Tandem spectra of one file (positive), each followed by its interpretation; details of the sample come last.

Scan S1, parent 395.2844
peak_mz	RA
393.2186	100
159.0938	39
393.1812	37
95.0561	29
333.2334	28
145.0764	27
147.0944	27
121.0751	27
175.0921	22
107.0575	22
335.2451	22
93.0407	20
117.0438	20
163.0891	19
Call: Unassigned. It comes off at 3.6 min.

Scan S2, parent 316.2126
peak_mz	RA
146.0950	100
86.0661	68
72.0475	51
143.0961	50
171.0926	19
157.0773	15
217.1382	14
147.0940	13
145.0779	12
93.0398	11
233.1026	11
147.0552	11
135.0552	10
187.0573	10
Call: Not annotated. It comes off at 3.0 min.

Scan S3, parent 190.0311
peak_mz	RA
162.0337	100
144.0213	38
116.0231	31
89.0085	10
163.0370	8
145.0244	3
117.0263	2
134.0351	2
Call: Reads as calcium adduct ion (CaC6H13NOCl+). Confidence 0.62. It comes off at 1.5 min.

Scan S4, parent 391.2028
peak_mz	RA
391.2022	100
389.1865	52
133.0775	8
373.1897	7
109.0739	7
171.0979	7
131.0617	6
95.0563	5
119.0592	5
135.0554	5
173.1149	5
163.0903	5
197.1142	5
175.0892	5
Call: Best ion formula, uncertain: C24H27N2O3+. A better scan would help confirm this. It comes off at 3.4 min.

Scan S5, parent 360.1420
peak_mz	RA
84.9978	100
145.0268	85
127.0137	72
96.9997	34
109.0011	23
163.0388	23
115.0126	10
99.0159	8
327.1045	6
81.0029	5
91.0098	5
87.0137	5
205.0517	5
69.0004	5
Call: Candidate ion formulas, none certain: C15H26N3O3S2+ 0.09. It comes off at 0.2 min.

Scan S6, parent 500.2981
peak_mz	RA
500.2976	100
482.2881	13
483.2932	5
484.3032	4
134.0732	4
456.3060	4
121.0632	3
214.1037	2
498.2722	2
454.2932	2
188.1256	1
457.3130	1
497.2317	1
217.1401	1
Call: Unassigned. It comes off at 3.0 min.

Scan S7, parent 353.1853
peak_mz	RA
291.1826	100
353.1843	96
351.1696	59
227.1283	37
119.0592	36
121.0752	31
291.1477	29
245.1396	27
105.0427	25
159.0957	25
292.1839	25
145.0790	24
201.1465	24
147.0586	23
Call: Best ion formula, uncertain: C21H25N2O3+. A better scan would help confirm this. It comes off at 3.2 min.

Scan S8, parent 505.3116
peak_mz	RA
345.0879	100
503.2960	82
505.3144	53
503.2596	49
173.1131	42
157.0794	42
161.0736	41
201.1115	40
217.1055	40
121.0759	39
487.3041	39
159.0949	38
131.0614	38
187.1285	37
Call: Low-mass fragments fit 121.0759 C7H9N2+. It comes off at 3.6 min.

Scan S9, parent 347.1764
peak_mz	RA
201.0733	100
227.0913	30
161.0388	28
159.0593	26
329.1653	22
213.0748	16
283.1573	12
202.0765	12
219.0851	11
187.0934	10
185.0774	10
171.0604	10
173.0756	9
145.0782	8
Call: Best ion formula, uncertain: C22H23N2O2+. Another ion of the same compound would help confirm this. Some main peaks are unassigned, so the spectrum may be mixed. It comes off at 3.6 min.

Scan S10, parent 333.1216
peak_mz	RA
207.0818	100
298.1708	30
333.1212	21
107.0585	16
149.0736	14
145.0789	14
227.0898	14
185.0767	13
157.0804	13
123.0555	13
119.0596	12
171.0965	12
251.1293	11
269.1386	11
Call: Low-mass fragments fit 123.0555 C6H7N2O+. It comes off at 3.1 min.

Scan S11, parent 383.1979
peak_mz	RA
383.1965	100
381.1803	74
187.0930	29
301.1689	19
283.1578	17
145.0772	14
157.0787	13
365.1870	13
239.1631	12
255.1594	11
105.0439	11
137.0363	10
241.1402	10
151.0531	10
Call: Best ion formula, uncertain: C22H27N2O4+. A better scan would help confirm this. It comes off at 2.8 min.

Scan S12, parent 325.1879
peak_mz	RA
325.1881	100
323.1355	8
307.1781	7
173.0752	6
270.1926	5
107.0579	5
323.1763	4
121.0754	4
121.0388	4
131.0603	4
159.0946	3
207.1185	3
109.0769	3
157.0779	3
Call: Low-mass fragments fit 131.0603 C8H7N2+. It comes off at 3.0 min.

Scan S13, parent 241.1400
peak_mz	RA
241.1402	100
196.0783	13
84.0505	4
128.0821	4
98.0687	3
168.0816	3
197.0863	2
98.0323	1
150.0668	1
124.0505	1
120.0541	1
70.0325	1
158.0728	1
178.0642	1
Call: Low-mass fragments fit 128.0821 C5H10N3O+, 124.0505 C5H6N3O+. It comes off at 0.4 min.

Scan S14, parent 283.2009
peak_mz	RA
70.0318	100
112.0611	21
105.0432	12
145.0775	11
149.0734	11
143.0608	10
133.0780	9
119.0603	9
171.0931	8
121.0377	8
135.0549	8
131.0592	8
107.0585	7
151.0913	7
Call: Unknown. It comes off at 3.0 min.

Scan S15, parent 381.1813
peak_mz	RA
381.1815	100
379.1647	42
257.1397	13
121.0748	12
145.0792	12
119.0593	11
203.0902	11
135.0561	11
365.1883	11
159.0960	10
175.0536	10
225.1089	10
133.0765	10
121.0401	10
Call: Ion C22H25N2O4+, likely [M+H]+ of C22H24N2O4; structure open. It comes off at 2.9 min.

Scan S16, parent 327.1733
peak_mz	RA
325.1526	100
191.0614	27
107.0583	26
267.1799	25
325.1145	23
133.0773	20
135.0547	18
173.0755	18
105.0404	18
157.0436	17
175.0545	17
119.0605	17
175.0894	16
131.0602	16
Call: Low-mass fragments fit 119.0605 C7H7N2+. It comes off at 2.6 min.

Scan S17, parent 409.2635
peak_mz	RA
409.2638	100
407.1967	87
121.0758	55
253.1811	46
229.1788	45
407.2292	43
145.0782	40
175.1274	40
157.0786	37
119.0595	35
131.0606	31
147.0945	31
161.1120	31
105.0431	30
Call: Low-mass fragments fit 131.0606 C8H7N2+, 121.0758 C7H9N2+. It comes off at 3.6 min.

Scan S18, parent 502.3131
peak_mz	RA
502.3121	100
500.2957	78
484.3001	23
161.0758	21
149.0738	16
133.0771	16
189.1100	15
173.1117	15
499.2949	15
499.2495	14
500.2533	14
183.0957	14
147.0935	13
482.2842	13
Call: Not annotated. It comes off at 3.0 min.

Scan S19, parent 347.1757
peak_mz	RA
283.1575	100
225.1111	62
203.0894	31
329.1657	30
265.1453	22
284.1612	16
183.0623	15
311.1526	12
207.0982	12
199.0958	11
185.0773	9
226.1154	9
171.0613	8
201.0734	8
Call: Best ion formula, uncertain: C22H23N2O2+. Another ion of the same compound would help confirm this. It comes off at 3.2 min.

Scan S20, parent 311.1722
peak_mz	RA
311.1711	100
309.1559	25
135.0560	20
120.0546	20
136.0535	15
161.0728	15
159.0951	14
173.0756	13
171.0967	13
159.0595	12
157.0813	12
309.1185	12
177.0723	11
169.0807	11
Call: No confident match or formula. It comes off at 2.9 min.

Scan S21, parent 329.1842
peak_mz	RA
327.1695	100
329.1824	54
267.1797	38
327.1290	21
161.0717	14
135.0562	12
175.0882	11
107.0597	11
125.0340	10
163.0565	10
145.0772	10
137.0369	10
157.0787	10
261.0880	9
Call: Best ion formula, uncertain: C17H26N2NaO3+. A better scan would help confirm this. It comes off at 2.7 min.

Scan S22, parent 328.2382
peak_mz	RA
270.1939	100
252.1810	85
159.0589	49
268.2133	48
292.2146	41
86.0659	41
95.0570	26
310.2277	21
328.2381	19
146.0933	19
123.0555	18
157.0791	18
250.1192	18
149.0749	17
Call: Losses from the precursor: H2O to 310.2277. Low-mass fragments fit 123.0555 C6H7N2O+. It comes off at 3.2 min.

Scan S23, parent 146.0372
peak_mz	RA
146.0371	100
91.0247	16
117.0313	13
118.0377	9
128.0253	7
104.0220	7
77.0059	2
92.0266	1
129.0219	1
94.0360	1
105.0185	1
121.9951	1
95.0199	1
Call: Losses from the precursor: H2O to 128.0253. It comes off at 1.3 min.

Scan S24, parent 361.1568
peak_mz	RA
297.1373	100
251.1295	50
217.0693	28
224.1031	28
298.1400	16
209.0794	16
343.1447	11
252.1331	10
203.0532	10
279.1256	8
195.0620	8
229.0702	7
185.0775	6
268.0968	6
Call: Ion C19H22FN2O4+, likely [M+H]+ of C19H21FN2O4; structure open. A better scan would help confirm this. Confidence 0.80. It comes off at 3.3 min.
Candidates for C19H21FN2O4 [M+H]+, with the chance of each: nadifloxacin, CC1CCc2c(N3CCC(O)CC3)c(F)cc3c(=O)c(C(=O)O)cn1c23, p=25% | CC1C(=O)Cc2c(N3CCC(O)CC3)c(F)cc3c2N1C=CC3C(=O)O, p=5% | not listed, p=70%
Assigned peaks: 343.1447 = C19H20FN2O3+ | 297.1373 = C15H20FNO4+• | 268.0968 = C16H14NO3+ | 251.1295 = C17H17NO+•

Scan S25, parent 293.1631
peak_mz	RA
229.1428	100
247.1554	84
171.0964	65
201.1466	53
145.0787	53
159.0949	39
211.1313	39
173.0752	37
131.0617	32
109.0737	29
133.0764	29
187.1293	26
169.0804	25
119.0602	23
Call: Low-mass fragments fit 119.0602 C7H7N2+. It comes off at 3.6 min.

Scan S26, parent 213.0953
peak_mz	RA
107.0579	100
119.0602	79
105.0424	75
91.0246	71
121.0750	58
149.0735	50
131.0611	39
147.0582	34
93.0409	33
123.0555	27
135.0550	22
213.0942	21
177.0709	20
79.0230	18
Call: No annotation. It comes off at 2.3 min.

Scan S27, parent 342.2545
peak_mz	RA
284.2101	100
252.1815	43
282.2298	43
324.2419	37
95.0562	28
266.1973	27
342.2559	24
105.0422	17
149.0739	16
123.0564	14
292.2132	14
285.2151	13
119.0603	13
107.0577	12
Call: Low-mass fragments fit 119.0603 C7H7N2+. It comes off at 3.5 min.

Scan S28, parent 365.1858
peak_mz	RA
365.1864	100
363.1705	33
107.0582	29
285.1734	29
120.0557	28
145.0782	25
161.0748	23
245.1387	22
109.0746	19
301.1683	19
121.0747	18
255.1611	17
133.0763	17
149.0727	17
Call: Best ion formula, uncertain: C22H25N2O3+. A better scan would help confirm this. It comes off at 3.3 min.

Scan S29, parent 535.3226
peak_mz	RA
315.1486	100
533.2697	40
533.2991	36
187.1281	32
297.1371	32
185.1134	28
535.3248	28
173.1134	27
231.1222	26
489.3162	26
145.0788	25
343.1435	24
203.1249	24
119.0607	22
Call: Losses from the precursor: CH2O2 to 489.3162. Low-mass fragments fit 119.0607 C7H7N2+. It comes off at 3.4 min.

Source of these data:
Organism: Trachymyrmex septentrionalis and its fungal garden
Instrument: impact HD
Run details: extract: dichloromethane:methanol 2:1; material: fungus garden; latitude and longitude as deposited: 39.87 N, 74.53 W
Dataset: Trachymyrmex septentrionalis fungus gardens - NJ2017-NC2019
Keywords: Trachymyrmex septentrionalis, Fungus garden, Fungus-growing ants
